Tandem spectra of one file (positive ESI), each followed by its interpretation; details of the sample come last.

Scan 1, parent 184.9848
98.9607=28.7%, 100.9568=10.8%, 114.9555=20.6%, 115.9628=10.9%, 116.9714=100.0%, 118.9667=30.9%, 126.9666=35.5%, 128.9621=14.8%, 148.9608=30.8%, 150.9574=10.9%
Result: Likely inorganic or metal-containing ion. (p = 0.80). tR 12.3 min.

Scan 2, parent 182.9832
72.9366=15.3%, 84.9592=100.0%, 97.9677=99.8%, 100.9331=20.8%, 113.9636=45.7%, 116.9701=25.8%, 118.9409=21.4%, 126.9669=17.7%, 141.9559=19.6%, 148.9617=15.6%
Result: Likely inorganic or metal-containing ion. (p = 0.80). tR 12.5 min.

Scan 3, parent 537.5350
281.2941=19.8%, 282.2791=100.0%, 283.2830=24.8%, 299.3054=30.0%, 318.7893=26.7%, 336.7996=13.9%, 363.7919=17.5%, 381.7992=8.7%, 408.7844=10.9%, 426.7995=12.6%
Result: Tentatively N-[2-(hexadecanoylamino)ethyl]hexadecanamide, CCCCCCCCCCCCCCCC(=O)NCCNC(=O)CCCCCCCCCCCCCCC or a related isomer (C34H68N2O2, [M+H]+). Class: Fatty Acyls. (p = 0.64). tR 10.4 min.
Structure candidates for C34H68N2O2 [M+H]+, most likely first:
  N-[2-(hexadecanoylamino)ethyl]hexadecanamide, CCCCCCCCCCCCCCCC(=O)NCCNC(=O)CCCCCCCCCCCCCCC: 64%
  not listed: 36%
Peaks:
  m/z 281.2941 C18H37N2+
  m/z 282.2791 C18H36NO+
  m/z 299.3054 C18H39N2O+

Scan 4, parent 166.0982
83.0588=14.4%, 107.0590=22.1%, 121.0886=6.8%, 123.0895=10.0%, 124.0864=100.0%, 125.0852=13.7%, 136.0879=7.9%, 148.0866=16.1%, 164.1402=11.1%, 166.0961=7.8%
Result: Losses from the precursor: H2O to 148.0866, C2H2O to 124.0864. Fragments with one fitting formula: 124.0864 C6H10N3+. tR 12.2 min.

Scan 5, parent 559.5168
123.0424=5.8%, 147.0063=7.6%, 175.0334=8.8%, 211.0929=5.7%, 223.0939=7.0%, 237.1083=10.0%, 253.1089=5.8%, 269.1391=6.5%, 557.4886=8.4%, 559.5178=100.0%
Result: Best ion formula, uncertain: C34H68N2NaO2+. This ion alone may not settle the call. tR 11.4 min.

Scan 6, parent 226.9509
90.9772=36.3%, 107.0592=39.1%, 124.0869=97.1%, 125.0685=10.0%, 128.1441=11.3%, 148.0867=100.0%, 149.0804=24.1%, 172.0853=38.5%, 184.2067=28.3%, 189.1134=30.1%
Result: Likely inorganic or metal-containing ion. This scan alone may not settle the call. (p = 0.78). tR 12.2 min.

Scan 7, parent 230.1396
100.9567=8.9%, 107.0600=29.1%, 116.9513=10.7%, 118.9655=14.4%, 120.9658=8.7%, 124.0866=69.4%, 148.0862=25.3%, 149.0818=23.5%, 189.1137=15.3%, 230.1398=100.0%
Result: Best ion formula, uncertain: C12H16N5+. This scan alone may not settle the call. (p = 0.81). tR 12.3 min.
Peaks:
  m/z 107.0600 C6H7N2+
  m/z 124.0866 C6H10N3+
  m/z 148.0862 C8H10N3+
  m/z 149.0818 C7H9N4+
  m/z 189.1137 C10H13N4+
  m/z 230.1398 C12H16N5+ (precursor)

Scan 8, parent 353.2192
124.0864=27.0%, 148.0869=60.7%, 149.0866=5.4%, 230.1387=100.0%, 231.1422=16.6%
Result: Probably not a sample metabolite as such: magnesium adduct ion, MgC13H35N3O4S+. This scan alone may not settle the call. (p = 0.69). tR 12.2 min.

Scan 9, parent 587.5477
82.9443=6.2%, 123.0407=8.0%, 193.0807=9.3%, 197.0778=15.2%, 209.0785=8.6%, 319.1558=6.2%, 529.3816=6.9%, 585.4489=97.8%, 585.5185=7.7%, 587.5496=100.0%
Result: Ion formula C36H72N2NaO2+; adduct and structure open. This ion alone may not settle the call. tR 11.2 min.

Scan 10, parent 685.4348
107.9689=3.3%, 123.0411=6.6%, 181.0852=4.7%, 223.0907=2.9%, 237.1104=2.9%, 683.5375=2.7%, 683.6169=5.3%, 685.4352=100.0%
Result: Best ion formula, uncertain: C42H63NaO4P+. This scan alone may not settle the call. tR 11.4 min.

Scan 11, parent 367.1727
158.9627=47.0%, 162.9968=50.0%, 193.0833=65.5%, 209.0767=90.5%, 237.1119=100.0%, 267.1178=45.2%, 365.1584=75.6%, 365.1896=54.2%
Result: Best ion formula, uncertain: C17H28NaO7+. tR 11.8 min.

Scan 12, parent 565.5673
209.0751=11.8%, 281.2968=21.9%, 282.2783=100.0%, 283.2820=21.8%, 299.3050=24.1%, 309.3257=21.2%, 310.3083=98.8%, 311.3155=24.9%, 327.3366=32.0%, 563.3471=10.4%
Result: Likely N-[2-(hexadecanoylamino)ethyl]octadecanamide, CCCCCCCCCCCCCCCCCC(=O)NCCNC(=O)CCCCCCCCCCCCCCC or a close isomer (C36H72N2O2, [M+H]+). Class: Fatty Acyls. (p = 0.73). tR 10.9 min.
Structure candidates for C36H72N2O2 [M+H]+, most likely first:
  N-[2-(hexadecanoylamino)ethyl]octadecanamide, CCCCCCCCCCCCCCCCCC(=O)NCCNC(=O)CCCCCCCCCCCCCCC: 73%
  not listed: 27%
Peaks:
  m/z 282.2783 C18H36NO+
  m/z 299.3050 C18H39N2O+
  m/z 309.3257 C20H41N2+
  m/z 310.3083 C20H40NO+
  m/z 327.3366 C20H43N2O+

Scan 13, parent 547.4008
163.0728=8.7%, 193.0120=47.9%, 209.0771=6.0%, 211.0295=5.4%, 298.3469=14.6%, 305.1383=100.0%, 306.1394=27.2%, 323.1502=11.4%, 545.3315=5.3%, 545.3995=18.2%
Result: Ion C33H55O6+, likely [M+H]+ of C33H54O6; structure open. Class: Benzene and substituted derivatives. This scan alone may not settle the call. (p = 0.91). tR 11.0 min.
Structure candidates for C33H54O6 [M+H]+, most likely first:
  trioctyl benzene-1,2,4-tricarboxylate, CCCCCCCCOC(=O)c1ccc(C(=O)OCCCCCCCC)c(C(=O)OCCCCCCCC)c1: 17%
  Tris(2-ethylhexyl)trimellitate, CCCCC(CC)COC(=O)c1ccc(C(=O)OCC(CC)CCCC)c(C(=O)OCC(CC)CCCC)c1: 12%
  tris(6-methylheptyl) benzene-1,2,4-tricarboxylate, CC(C)CCCCCOC(=O)c1ccc(C(=O)OCCCCCC(C)C)c(C(=O)OCCCCCC(C)C)c1: 4%
  not listed: 67%
Peaks:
  m/z 193.0120 C9H5O5+
  m/z 305.1383 C17H21O5+

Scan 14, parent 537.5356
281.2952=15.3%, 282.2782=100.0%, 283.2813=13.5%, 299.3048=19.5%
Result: Tentatively N-[2-(hexadecanoylamino)ethyl]hexadecanamide, CCCCCCCCCCCCCCCC(=O)NCCNC(=O)CCCCCCCCCCCCCCC or a related isomer (C34H68N2O2, [M+H]+). Class: Fatty Acyls. This scan alone may not settle the call. (p = 0.60). tR 11.7 min.
Structure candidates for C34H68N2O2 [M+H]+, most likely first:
  N-[2-(hexadecanoylamino)ethyl]hexadecanamide, CCCCCCCCCCCCCCCC(=O)NCCNC(=O)CCCCCCCCCCCCCCC: 60%
  not listed: 40%
Peaks:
  m/z 281.2952 C18H37N2+
  m/z 282.2782 C18H36NO+
  m/z 299.3048 C18H39N2O+

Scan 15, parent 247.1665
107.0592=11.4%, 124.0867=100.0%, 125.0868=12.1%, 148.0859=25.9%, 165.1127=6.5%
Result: Best ion formula, uncertain: C12H19N6+. (p = 0.74). tR 12.1 min.
Peaks:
  m/z 107.0592 C6H7N2+
  m/z 124.0867 C6H10N3+
  m/z 148.0859 C8H10N3+
  m/z 165.1127 C8H13N4+

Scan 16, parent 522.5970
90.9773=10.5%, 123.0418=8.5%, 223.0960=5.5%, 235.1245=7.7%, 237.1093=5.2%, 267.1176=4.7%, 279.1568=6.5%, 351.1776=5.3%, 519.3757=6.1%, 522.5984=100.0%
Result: Best ion formula, uncertain: C36H76N+. tR 11.9 min.

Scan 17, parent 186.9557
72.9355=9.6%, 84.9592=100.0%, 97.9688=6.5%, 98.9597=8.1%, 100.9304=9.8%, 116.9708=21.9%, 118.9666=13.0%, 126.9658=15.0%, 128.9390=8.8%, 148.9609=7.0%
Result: Likely inorganic or metal-containing ion. (p = 0.80). tR 12.4 min.

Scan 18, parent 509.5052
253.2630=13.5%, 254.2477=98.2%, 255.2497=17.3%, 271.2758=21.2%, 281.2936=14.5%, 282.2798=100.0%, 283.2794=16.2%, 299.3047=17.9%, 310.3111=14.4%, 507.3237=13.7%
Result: Best ion formula, uncertain: C32H65N2O2+. This scan alone may not settle the call. tR 10.9 min.

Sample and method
Organism: Acinonyx jubatus
Mass spectrometer: maXis
Run details: material: feces; time: Pre-transition; health: healthy; treatment: diet change to new meat diet; method: C18 positive ESI maXis
Data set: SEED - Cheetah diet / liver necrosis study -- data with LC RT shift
